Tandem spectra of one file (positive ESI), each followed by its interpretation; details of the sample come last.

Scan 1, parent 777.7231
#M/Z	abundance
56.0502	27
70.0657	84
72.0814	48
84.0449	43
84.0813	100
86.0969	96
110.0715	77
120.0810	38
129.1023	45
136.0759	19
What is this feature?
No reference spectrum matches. No formula scored well. Low-mass fragments fit 120.0810 C8H10N+, 86.0969 C5H12N+, 84.0813 C5H10N+, 84.0449 C4H6NO+, 72.0814 C4H10N+, 70.0657 C4H8N+, 56.0502 C3H6N+. Commonly read as 120.0810 (phenylalanine immonium), 86.0969 (leucine or isoleucine immonium), 84.0813 (lysine or pipecolate immonium), though other structures fit. Retention time: 361 s.

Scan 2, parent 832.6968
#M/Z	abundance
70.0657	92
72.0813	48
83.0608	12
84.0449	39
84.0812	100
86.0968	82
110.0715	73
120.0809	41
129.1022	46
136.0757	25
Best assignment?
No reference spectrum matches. No formula scored well. Low-mass fragments fit 120.0809 C8H10N+, 86.0968 C5H12N+, 84.0812 C5H10N+, 84.0449 C4H6NO+, 83.0608 C4H7N2+, 72.0813 C4H10N+, 70.0657 C4H8N+. Commonly read as 120.0809 (phenylalanine immonium), 86.0968 (leucine or isoleucine immonium), 84.0812 (lysine or pipecolate immonium), though other structures fit. Retention time: 361 s.

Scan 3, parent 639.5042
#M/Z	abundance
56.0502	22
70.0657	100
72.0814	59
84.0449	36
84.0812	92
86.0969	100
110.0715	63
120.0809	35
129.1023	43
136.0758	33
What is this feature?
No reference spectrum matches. No formula scored well. Low-mass fragments fit 120.0809 C8H10N+, 86.0969 C5H12N+, 84.0812 C5H10N+, 84.0449 C4H6NO+, 72.0814 C4H10N+, 70.0657 C4H8N+, 56.0502 C3H6N+. Commonly read as 120.0809 (phenylalanine immonium), 86.0969 (leucine or isoleucine immonium), 84.0812 (lysine or pipecolate immonium), though other structures fit. Retention time: 361 s.

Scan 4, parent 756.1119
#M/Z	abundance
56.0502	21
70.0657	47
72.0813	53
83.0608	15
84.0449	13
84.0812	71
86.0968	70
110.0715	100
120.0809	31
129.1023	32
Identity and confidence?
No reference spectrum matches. No formula scored well. Low-mass fragments fit 120.0809 C8H10N+, 86.0968 C5H12N+, 84.0812 C5H10N+, 84.0449 C4H6NO+, 83.0608 C4H7N2+, 72.0813 C4H10N+, 70.0657 C4H8N+, 56.0502 C3H6N+. Commonly read as 120.0809 (phenylalanine immonium), 86.0968 (leucine or isoleucine immonium), 84.0812 (lysine or pipecolate immonium), though other structures fit. Retention time: 361 s.

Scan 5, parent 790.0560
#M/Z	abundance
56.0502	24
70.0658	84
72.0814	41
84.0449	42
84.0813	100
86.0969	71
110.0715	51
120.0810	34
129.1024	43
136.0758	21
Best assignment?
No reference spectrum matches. No formula scored well. Low-mass fragments fit 120.0810 C8H10N+, 86.0969 C5H12N+, 84.0813 C5H10N+, 84.0449 C4H6NO+, 72.0814 C4H10N+, 70.0658 C4H8N+, 56.0502 C3H6N+. Commonly read as 120.0810 (phenylalanine immonium), 86.0969 (leucine or isoleucine immonium), 84.0813 (lysine or pipecolate immonium), though other structures fit. Retention time: 364 s.

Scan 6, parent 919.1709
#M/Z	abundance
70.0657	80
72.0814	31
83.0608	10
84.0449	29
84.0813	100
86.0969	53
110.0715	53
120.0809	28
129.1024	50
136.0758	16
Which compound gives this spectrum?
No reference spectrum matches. No formula scored well. Low-mass fragments fit 120.0809 C8H10N+, 86.0969 C5H12N+, 84.0813 C5H10N+, 84.0449 C4H6NO+, 83.0608 C4H7N2+, 72.0814 C4H10N+, 70.0657 C4H8N+. Commonly read as 120.0809 (phenylalanine immonium), 86.0969 (leucine or isoleucine immonium), 84.0813 (lysine or pipecolate immonium), though other structures fit. Retention time: 364 s.

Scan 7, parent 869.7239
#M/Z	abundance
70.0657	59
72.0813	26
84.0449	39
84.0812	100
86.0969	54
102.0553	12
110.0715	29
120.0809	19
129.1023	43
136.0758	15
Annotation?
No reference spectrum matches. No formula scored well. Low-mass fragments fit 120.0809 C8H10N+, 102.0553 C4H8NO2+, 86.0969 C5H12N+, 84.0812 C5H10N+, 84.0449 C4H6NO+, 72.0813 C4H10N+, 70.0657 C4H8N+. Commonly read as 120.0809 (phenylalanine immonium), 86.0969 (leucine or isoleucine immonium), 84.0812 (lysine or pipecolate immonium), though other structures fit. Retention time: 365 s.

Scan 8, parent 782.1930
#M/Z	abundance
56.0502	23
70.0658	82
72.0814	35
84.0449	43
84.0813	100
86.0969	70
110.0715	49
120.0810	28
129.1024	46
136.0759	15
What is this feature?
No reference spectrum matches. No formula scored well. Low-mass fragments fit 120.0810 C8H10N+, 86.0969 C5H12N+, 84.0813 C5H10N+, 84.0449 C4H6NO+, 72.0814 C4H10N+, 70.0658 C4H8N+, 56.0502 C3H6N+. Commonly read as 120.0810 (phenylalanine immonium), 86.0969 (leucine or isoleucine immonium), 84.0813 (lysine or pipecolate immonium), though other structures fit. Retention time: 365 s.

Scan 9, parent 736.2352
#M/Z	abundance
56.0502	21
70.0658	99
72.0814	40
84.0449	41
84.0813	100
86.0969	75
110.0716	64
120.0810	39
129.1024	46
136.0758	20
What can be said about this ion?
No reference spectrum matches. No formula scored well. Low-mass fragments fit 120.0810 C8H10N+, 86.0969 C5H12N+, 84.0813 C5H10N+, 84.0449 C4H6NO+, 72.0814 C4H10N+, 70.0658 C4H8N+, 56.0502 C3H6N+. Commonly read as 120.0810 (phenylalanine immonium), 86.0969 (leucine or isoleucine immonium), 84.0813 (lysine or pipecolate immonium), though other structures fit. Retention time: 367 s.

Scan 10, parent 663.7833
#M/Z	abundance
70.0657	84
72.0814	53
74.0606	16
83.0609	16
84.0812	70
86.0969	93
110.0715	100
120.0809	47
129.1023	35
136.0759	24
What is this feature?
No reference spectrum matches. No formula scored well. Low-mass fragments fit 120.0809 C8H10N+, 86.0969 C5H12N+, 84.0812 C5H10N+, 83.0609 C4H7N2+, 74.0606 C3H8NO+, 72.0814 C4H10N+, 70.0657 C4H8N+. Commonly read as 120.0809 (phenylalanine immonium), 86.0969 (leucine or isoleucine immonium), 84.0812 (lysine or pipecolate immonium), though other structures fit. Retention time: 368 s.

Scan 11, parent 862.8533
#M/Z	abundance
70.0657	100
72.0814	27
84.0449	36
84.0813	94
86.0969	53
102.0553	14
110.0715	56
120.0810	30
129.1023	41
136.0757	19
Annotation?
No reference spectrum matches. No formula scored well. Low-mass fragments fit 120.0810 C8H10N+, 102.0553 C4H8NO2+, 86.0969 C5H12N+, 84.0813 C5H10N+, 84.0449 C4H6NO+, 72.0814 C4H10N+, 70.0657 C4H8N+. Commonly read as 120.0810 (phenylalanine immonium), 86.0969 (leucine or isoleucine immonium), 84.0813 (lysine or pipecolate immonium), though other structures fit. Retention time: 369 s.

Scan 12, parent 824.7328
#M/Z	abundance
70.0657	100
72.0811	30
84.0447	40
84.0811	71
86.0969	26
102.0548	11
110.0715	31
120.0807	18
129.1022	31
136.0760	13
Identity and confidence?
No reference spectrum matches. No formula scored well. Low-mass fragments fit 120.0807 C8H10N+, 102.0548 C4H8NO2+, 86.0969 C5H12N+, 84.0811 C5H10N+, 84.0447 C4H6NO+, 72.0811 C4H10N+, 70.0657 C4H8N+. Commonly read as 120.0807 (phenylalanine immonium), 86.0969 (leucine or isoleucine immonium), 84.0811 (lysine or pipecolate immonium), though other structures fit. Retention time: 371 s.

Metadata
Species: Golden Syrian hamster
Instrument: Q Exactive Plus
Material: spleen
Method: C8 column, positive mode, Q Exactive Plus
Treatment: no antibiotics
Health: infected with Leishmania donovani
Study: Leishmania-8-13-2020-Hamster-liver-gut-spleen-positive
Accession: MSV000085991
